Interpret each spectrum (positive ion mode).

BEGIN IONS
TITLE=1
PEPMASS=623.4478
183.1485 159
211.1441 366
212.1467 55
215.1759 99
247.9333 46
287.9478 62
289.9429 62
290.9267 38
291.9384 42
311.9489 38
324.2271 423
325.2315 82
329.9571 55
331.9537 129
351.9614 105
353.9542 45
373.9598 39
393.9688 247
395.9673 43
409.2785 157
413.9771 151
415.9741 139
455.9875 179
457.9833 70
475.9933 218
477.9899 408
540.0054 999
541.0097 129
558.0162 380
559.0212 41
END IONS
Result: Ion C32H59N6O6+, likely [M+H]+ of C32H58N6O6; structure open. Elutes at 6.0 min.

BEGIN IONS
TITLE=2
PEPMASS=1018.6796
165.0901 6 C8H11N3O+•
531.3892 5
577.3542 6
744.5010 42
745.4999 32
930.6247 10 C49H84N7O10+ loss of C4H8O2
1016.6756 9
1018.6808 999 C53H92N7O12+ (precursor)
END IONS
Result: Likely Surfactin C, CC(C)CCCCCCCCCC1CC(O)=NC(CCC(=O)O)C(O)=NC(CC(C)C)C(O)=NC(CC(C)C)C(O)=NC(C(C)C)C(O)=NC(CC(=O)O)C(O)=NC(CC(C)C)C(O)=NC(CC(C)C)C(=O)O1 or a close isomer (C53H93N7O13, [M+H-H2O]+). Confidence 0.76. Elutes at 7.5 min.
Ranked candidates for C53H93N7O13 [M+H-H2O]+: Surfactin C, CC(C)CCCCCCCCCC1CC(O)=NC(CCC(=O)O)C(O)=NC(CC(C)C)C(O)=NC(CC(C)C)C(O)=NC(C(C)C)C(O)=NC(CC(=O)O)C(O)=NC(CC(C)C)C(O)=NC(CC(C)C)C(=O)O1 (15%); none of these (85%)

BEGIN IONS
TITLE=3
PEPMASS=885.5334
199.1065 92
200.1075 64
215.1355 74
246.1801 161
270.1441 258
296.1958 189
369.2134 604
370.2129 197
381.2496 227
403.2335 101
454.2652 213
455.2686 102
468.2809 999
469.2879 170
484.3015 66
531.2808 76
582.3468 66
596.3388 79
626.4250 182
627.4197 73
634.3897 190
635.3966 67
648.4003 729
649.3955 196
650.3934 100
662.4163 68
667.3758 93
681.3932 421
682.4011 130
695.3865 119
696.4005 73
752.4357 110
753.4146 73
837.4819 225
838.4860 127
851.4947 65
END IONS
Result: Best ion formula, uncertain: C45H81NaO13P+. The selected precursor is its M+2 isotope peak. Confidence 0.52. Elutes at 6.7 min.

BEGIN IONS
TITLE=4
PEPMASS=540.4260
102.0933 113
123.1187 180
283.2635 402 C18H35O2+
284.2648 92
300.2917 57 C18H38NO2+
340.3197 999 C21H42NO2+
341.3228 205
342.3251 26
366.3335 68
537.6144 117
538.6115 30
540.4236 110 C31H58NO6+ (precursor)
END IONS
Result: Best ion formula, uncertain: C31H58NO6+. A better scan would help confirm this. Confidence 0.82. Elutes at 6.8 min.

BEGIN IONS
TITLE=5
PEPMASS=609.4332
104.1118 61
169.1196 42 C6H13N6+
183.1494 540 C10H19N2O+
184.1506 89
199.1410 74
201.1572 180
211.1439 988 C11H19N2O2+
212.1401 106 C10H18N3O2+
215.1757 200 C11H23N2O2+
216.1747 46 C15H22N+
222.0813 45
230.1349 45
231.0915 42 C16H11N2+
247.1113 49 C18H15O+
252.9921 41
254.1859 40 C13H24N3O2+
257.0750 42
266.1395 41
271.1317 42 C13H15N6O+
282.1692 47
284.2954 42 C18H38NO+
296.1972 100 C15H26N3O3+
310.2107 105
311.2113 127 C20H27N2O+
323.2392 105
324.2286 999 C17H30N3O3+
325.2269 107 C21H29N2O+
326.2314 45
357.1768 44 C15H25N4O6+
381.2403 50 C20H33N2O5+
395.2701 150
409.2762 344 C16H37N6O6+
410.2784 85
421.2879 50
472.1850 42
607.3463 56
END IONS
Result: Ion C31H57N6O6+, likely [M+H]+ of C31H56N6O6; structure open. Confidence 0.79. Elutes at 5.7 min.
Ranked candidates for C31H56N6O6 [M+H]+: CCC(C)C(NC(=O)C1CCCN1)C(=O)NC(CC(C)C)C(=O)NC(C)(C)C(=O)N1CCCC1C(=O)NC(CO)C(C)C (12%); none of these (88%)

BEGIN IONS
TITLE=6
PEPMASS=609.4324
183.1495 451 C10H19N2O+
184.1530 59
197.1288 50 C10H17N2O2+
201.1596 242 C10H21N2O2+
202.1639 27
211.1436 999 C11H19N2O2+
212.1475 105
310.2120 65 C16H28N3O3+
323.2434 22
324.2280 959 C17H30N3O3+
325.2309 195
326.2327 25
381.2857 39
409.2806 328 C21H37N4O4+
410.2832 65
END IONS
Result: Ion C31H57N6O6+, likely [M+H]+ of C31H56N6O6; structure open. Confidence 0.82. Elutes at 5.7 min.
Ranked candidates for C31H56N6O6 [M+H]+: CCC(C)C(NC(=O)C1CCCN1)C(=O)NC(CC(C)C)C(=O)NC(C)(C)C(=O)N1CCCC1C(=O)NC(CO)C(C)C (13%); none of these (87%)

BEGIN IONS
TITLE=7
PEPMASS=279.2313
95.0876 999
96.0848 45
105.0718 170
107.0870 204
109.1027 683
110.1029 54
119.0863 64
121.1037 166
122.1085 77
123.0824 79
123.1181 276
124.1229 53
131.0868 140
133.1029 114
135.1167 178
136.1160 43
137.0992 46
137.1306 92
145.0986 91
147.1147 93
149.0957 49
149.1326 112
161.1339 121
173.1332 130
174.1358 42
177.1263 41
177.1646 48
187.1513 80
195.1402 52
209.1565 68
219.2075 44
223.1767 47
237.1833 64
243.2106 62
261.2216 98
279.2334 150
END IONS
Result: Composition C18H31O2+; not identified further. A better scan would help confirm this. Some main peaks are unassigned, so the spectrum may be mixed. Elutes at 7.0 min.

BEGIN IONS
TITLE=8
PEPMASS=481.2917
355.2238 729 C21H32NaO3+
356.2264 166
373.2350 28
481.2911 999 C28H42NaO5+ (precursor)
END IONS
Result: Ion C28H42NaO5+, likely [M+Na]+ of C28H42O5; structure open. Confidence 0.79. Elutes at 7.3 min.
Ranked candidates for C28H42O5 [M+Na]+: Chaxine B, CC(C)C(C)C=CC(C)C1CCC2C(=CC(=O)OC3(C)CCC(O)CC3=O)C(=O)CCC21C (30%); CC(C)C(C)C=CC(C)C1CCC2C(=CC(=O)OC3CCC(C)(O)C(=O)C3)C(=O)CCC21C (3%); none of these (67%)

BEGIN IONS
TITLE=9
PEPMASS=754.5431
157.0974 20
157.1321 22
184.1318 23
185.1661 22
213.1580 27
215.1754 31
231.2020 23
255.1696 373
256.1730 36
257.1150 27
270.1804 56
270.2164 55
340.2592 326 C18H34N3O3+
341.2602 81
367.2704 24
368.2538 999
369.2556 183
370.2596 33
439.3278 33
453.3061 86
454.3081 30
467.3221 472
468.3262 113
524.3438 272
525.3461 70
637.4232 22
736.5463 31
751.9567 22
752.4470 58
752.9482 31
END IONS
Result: [M+H]+ of C38H71N7O8; a weak lead is Hypocrin NPDG C, CCCCCCCC(=O)NC(C)(C)C(=O)NCC(=O)NC(CC(C)C)C(=O)NC(C)(C)C(=O)NCC(=O)NC(C(=O)NC(CO)CC(C)C)C(C)CC or something close to it. Confidence 0.52. Elutes at 6.1 min.

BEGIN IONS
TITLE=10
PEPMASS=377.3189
95.0873 43
107.0875 101
109.1043 49
117.0708 40
121.1007 88 C9H13+
131.0859 104 C10H11+
135.1167 71 C10H15+
142.0775 219 C11H10+•
143.0844 84
144.0912 88
145.1010 94 C11H13+
147.1180 69 C11H15+
149.1318 178 C11H17+
155.0872 99
157.1022 999 C12H13+
158.1050 113
159.1165 677 C12H15+
160.1222 91
161.1360 76
169.1018 71 C13H13+
171.1164 97 C13H15+
181.1028 38
183.1174 67 C14H15+
195.1179 82 C15H15+
197.1304 236
198.1401 50
209.1341 81
211.1462 66
213.1631 41 C16H21+
223.1495 42 C17H19+
224.1489 46
237.1629 81 C18H21+
251.1788 184 C19H23+
252.1871 207 C19H24+•
253.1929 89
377.3192 412 C28H41+ (precursor)
END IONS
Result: Best ion formula, uncertain: C28H41+. Confidence 0.75. Elutes at 7.2 min.

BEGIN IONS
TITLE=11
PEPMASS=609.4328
169.1323 31
183.1488 457 C10H19N2O+
184.1521 51
197.1289 122 C10H17N2O2+
201.1596 210 C10H21N2O2+
202.1632 23
211.1436 999 C11H19N2O2+
212.1478 146
215.1730 26
296.1928 51 C10H26N5O5+
310.2111 107
311.2203 31
323.2431 31
324.2270 817
325.2293 160
326.2332 26
381.2844 36
395.2581 23
409.2800 191
410.2822 61
END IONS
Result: Ion C31H57N6O6+, likely [M+H]+ of C31H56N6O6; structure open. Confidence 0.82. Elutes at 5.8 min.
Ranked candidates for C31H56N6O6 [M+H]+: CCC(C)C(NC(=O)C1CCCN1)C(=O)NC(CC(C)C)C(=O)NC(C)(C)C(=O)N1CCCC1C(=O)NC(CO)C(C)C (13%); none of these (87%)

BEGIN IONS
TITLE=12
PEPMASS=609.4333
169.1333 44 C9H17N2O+
183.1490 503 C10H19N2O+
184.1529 37
197.1284 132 C10H17N2O2+
201.1595 252 C10H21N2O2+
202.1645 29
211.1436 999 C11H19N2O2+
212.1470 147
215.1749 34
310.2115 130
311.2177 28
323.2392 37
324.2278 908 C17H30N3O3+
325.2320 179
326.2350 29
381.2859 28
395.2668 33
409.2798 292
410.2847 64
END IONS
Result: Ion C31H57N6O6+, likely [M+H]+ of C31H56N6O6; structure open. Confidence 0.82. Elutes at 5.7 min.
Ranked candidates for C31H56N6O6 [M+H]+: CCC(C)C(NC(=O)C1CCCN1)C(=O)NC(CC(C)C)C(=O)NC(C)(C)C(=O)N1CCCC1C(=O)NC(CO)C(C)C (13%); none of these (87%)

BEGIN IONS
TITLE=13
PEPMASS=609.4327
183.1483 478
184.1533 43
197.1282 65 C10H17N2O2+
201.1600 219 C10H21N2O2+
202.1630 27
211.1438 999 C11H19N2O2+
212.1470 112
215.1750 24
310.2108 84
311.2171 21
323.2424 35
324.2283 934 C17H30N3O3+
325.2318 184
326.2306 21
381.2874 29
395.2643 24
409.2834 281
410.2878 66
END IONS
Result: Ion C31H57N6O6+, likely [M+H]+ of C31H56N6O6; structure open. Confidence 0.82. Elutes at 5.8 min.
Ranked candidates for C31H56N6O6 [M+H]+: CCC(C)C(NC(=O)C1CCCN1)C(=O)NC(CC(C)C)C(=O)NC(C)(C)C(=O)N1CCCC1C(=O)NC(CO)C(C)C (13%); none of these (87%)

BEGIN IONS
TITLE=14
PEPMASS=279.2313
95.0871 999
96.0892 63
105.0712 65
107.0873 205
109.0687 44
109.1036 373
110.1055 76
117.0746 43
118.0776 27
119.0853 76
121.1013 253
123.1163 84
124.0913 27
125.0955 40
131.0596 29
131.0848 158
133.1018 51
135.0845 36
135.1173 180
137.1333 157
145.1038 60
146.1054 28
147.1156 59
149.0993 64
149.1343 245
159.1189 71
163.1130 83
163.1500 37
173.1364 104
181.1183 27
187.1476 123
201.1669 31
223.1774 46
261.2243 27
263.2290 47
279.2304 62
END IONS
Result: Composition C18H31O2+; not identified further. A better scan would help confirm this. Some main peaks are unassigned, so the spectrum may be mixed. Elutes at 7.2 min.

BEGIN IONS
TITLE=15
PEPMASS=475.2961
251.0466 999 C12H12O4P+
252.0511 137
269.0638 22
307.1092 781 C16H20O4P+
308.1141 136
363.1721 480 C20H28O4P+
364.1765 124
419.2357 35
END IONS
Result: Ion C28H44O4P+, likely [M+H]+ of C28H43O4P; structure open. Likely class: Organic phosphoric acids and derivatives. Confidence 0.89. Elutes at 7.1 min.
Ranked candidates for C28H43O4P [M+H]+: bis(2,4-ditert-butylphenyl) hydrogen phosphate, CC(C)(C)c1ccc(OP(=O)(O)Oc2ccc(C(C)(C)C)cc2C(C)(C)C)c(C(C)(C)C)c1 (30%); bis(2,6-ditert-butylphenyl) hydrogen phosphate, CC(C)(C)c1cccc(C(C)(C)C)c1OP(=O)(O)Oc1c(C(C)(C)C)cccc1C(C)(C)C (7%); CC(C)(C)CC(C)(C)c1ccc(OP(=O)(O)Oc2ccc(C(C)(C)CC(C)(C)C)cc2)cc1 (4%); bis(3,5-ditert-butylphenyl) hydrogen phosphate, CC(C)(C)c1cc(OP(=O)(O)Oc2cc(C(C)(C)C)cc(C(C)(C)C)c2)cc(C(C)(C)C)c1 (3%); none of these (56%)

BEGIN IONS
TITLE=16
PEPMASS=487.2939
95.0877 22
121.1015 51 C9H13+
128.0686 23
133.1045 24
143.0763 22
149.1319 30
155.0864 32
157.1022 54 C12H13+
159.1127 24
163.1482 37
171.0891 27
171.1156 38
173.0948 108
175.1104 51
185.1037 40
195.1208 27
195.1681 22
200.1174 26
263.0455 561
264.0498 132
278.1682 28
306.1562 23
319.0574 24
319.1104 999 C17H20O4P+
320.1132 251
375.0241 24
375.1715 965 C21H28O4P+
376.1764 252
393.1908 25
407.2860 23
429.2987 33
431.2359 91 C25H36O4P+ loss of C4H8
432.2420 35
449.3058 41
454.3414 22
487.2936 22 C29H44O4P+ (precursor)
END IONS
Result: [M+H]+ of C29H43O4P; best candidate, uncertain: CC(C)(C)c1cc2c(c(C(C)(C)C)c1)OP(=O)(O)Oc1c(cc(C(C)(C)C)cc1C(C)(C)C)C2. Confidence 0.55. Elutes at 6.8 min.
Ranked candidates for C29H43O4P [M+H]+: CC(C)(C)c1cc2c(c(C(C)(C)C)c1)OP(=O)(O)Oc1c(cc(C(C)(C)C)cc1C(C)(C)C)C2 (55%); none of these (45%)

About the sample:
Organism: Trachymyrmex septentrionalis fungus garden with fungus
Instrument: maXis
Extract: dichloromethane-methanol 2:1
Method: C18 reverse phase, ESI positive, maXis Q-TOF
Strain: JKS1884
Material: fungus garden
Title: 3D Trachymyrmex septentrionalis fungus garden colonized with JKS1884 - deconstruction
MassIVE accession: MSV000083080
